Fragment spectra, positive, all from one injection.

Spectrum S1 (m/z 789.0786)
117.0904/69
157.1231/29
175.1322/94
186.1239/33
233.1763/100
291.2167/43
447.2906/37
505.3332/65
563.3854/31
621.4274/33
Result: Low-mass fragments fit 117.0904 C6H13O2+. Formula: undetermined. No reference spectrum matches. Retention time: 11.6 min.

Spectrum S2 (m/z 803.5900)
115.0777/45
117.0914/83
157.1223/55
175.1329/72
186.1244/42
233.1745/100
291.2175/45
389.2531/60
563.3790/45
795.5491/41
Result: Low-mass fragments fit 157.1223 C9H17O2+. Formula: undetermined. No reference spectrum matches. Retention time: 11.7 min.

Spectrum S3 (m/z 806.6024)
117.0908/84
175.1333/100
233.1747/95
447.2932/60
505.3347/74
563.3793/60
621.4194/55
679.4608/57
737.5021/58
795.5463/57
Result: Low-mass fragments fit 117.0908 C6H13O2+. Formula: undetermined. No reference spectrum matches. Retention time: 11.8 min.

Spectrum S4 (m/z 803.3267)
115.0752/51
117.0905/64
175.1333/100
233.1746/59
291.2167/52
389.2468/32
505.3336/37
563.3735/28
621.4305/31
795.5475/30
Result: Low-mass fragments fit 117.0905 C6H13O2+, 115.0752 C6H11O2+. Formula: undetermined. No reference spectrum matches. Retention time: 11.9 min.

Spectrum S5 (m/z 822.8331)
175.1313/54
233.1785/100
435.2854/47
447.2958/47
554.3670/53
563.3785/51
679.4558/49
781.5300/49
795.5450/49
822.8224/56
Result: Formula: undetermined. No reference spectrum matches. Retention time: 12.0 min.

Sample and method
Organism: Mus musculus
Acquired on: impact
Extract: methanol-water (1:1)
Health: healthy
Method: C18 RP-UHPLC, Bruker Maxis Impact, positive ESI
Material: caecum tissue
Project: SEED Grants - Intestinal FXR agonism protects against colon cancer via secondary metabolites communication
